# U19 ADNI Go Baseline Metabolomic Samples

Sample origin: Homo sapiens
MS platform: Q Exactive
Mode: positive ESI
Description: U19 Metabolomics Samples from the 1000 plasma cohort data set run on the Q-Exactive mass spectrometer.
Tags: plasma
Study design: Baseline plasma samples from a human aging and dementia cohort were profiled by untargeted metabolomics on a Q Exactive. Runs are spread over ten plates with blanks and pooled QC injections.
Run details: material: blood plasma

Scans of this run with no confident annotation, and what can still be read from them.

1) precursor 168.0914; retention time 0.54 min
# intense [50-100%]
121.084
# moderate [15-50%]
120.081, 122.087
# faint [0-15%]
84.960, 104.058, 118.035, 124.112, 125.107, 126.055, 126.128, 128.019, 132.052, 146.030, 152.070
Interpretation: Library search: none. No confident formula.

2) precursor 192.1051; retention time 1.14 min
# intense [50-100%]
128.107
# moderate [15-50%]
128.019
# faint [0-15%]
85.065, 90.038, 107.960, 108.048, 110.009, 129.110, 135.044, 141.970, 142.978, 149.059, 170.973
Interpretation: Tentative composition C8H18NO2S+. This spectrum alone may not be enough to confirm it.
Peak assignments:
128.107: C7H14NO+ loss of CH4OS
108.048: C3H10NOS+ loss of C5H8O
90.038: C3H8NS+

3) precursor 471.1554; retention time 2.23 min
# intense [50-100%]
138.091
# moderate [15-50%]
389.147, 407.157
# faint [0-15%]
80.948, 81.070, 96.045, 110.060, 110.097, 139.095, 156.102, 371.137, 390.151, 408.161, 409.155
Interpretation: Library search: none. No confident formula. Small ions: 156.102 C8H14NO2+, 138.091 C8H12NO+, 110.097 C7H12N+, 110.060 C6H8NO+, 96.045 C5H6NO+, 81.070 C6H9+.

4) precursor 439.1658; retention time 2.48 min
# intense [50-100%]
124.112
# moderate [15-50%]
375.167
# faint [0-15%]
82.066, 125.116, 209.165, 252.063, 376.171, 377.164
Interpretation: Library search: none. Candidate ion formulas, none certain: C17H32N2O7PS+ (89% of fragment height). Small ions: 124.112 C8H14N+, 82.066 C5H8N+.

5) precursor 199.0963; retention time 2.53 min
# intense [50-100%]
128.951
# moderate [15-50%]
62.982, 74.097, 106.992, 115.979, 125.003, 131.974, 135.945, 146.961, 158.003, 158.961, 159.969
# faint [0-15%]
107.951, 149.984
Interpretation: Tentative composition C10H15O4+. A better scan would help confirm this. Some main peaks are unassigned, so the spectrum may be mixed.

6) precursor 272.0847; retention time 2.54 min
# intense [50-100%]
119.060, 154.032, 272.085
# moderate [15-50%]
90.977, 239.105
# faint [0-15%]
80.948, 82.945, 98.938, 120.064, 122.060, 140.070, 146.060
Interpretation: [M+H]+ of C14H13N3OS; best candidate, uncertain: Cc1c(CSc2nc3ccccc3[nH]2)[nH]ccc1=O. Likely class: Benzimidazoles.
Possible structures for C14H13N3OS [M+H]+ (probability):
0.69 Cc1c(CSc2nc3ccccc3[nH]2)[nH]ccc1=O
0.31 not listed
Peak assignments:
272.085: C14H14N3OS+ precursor
239.105: C14H13N3O+•
154.032: C7H8NOS+
146.060: C9H8NO+
122.060: C7H8NO+
119.060: C7H7N2+

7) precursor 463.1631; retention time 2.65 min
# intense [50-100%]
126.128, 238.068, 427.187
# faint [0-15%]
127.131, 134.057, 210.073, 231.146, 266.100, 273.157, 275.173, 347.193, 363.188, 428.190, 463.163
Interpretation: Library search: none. No confident formula. Losses from the precursor: HCl to 427.187. Small ions: 126.128 C8H16N+.

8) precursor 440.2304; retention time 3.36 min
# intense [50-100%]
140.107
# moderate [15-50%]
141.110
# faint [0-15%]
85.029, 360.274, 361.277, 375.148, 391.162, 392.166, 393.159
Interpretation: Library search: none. Candidate ion formulas, none certain: C19H38NO8S+ (49% of fragment height). Assuming C19H38NO8S+: main product ions: 360.274 C19H38NO5+, 85.029 C4H5O2+. Losses from the precursor: SO3 to 360.274.

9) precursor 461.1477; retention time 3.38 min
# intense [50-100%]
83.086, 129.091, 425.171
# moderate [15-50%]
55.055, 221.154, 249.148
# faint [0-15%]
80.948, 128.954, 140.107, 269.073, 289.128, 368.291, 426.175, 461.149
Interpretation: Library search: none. No confident formula. Losses from the precursor: HCl to 425.171. Small ions: 140.107 C8H14NO+, 129.091 C7H13O2+, 83.086 C6H11+.

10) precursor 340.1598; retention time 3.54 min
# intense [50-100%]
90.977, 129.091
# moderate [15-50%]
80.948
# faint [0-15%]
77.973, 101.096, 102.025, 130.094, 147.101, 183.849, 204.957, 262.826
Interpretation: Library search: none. No confident formula. Small ions: 129.091 C7H13O2+, 101.096 C6H13O+.

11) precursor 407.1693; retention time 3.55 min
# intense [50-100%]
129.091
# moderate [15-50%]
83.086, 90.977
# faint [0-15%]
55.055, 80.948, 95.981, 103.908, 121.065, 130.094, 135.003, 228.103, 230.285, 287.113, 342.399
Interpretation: Tentative composition C21H27O8+.
Peak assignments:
287.113: C13H19O7+
129.091: C7H13O2+
121.065: C8H9O+
83.086: C6H11+
55.055: C4H7+

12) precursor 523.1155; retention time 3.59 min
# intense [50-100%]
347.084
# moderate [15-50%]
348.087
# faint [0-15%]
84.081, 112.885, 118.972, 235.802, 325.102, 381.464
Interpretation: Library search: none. No confident formula. Losses from the precursor: C6H8O6 to 347.084. Small ions: 84.081 C5H10N+.

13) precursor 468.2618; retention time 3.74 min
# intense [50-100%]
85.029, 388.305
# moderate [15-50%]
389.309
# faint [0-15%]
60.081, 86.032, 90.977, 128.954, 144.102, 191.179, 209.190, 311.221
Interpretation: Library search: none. Candidate ion formulas, none certain: C21H42NO8S+ (52% of fragment height). Losses from the precursor: SO3 to 388.305. Small ions: 85.029 C4H5O2+. Commonly read as 85.029 (the acylcarnitine marker), though other structures fit.

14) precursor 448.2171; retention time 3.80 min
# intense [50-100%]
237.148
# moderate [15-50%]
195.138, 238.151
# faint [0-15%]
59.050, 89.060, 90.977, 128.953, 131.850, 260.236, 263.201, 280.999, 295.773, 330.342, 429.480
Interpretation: Tentative composition C20H34NO10+. Another ion of the same compound would help confirm this.
Peak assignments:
237.148: C14H21O3+
195.138: C12H19O2+
89.060: C4H9O2+
59.050: C3H7O+

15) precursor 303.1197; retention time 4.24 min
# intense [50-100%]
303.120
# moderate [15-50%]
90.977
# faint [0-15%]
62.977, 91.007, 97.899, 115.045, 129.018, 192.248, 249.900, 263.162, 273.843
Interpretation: Ion formula C15H20NaO5+; adduct and structure open. Another ion of the same compound would help confirm this.
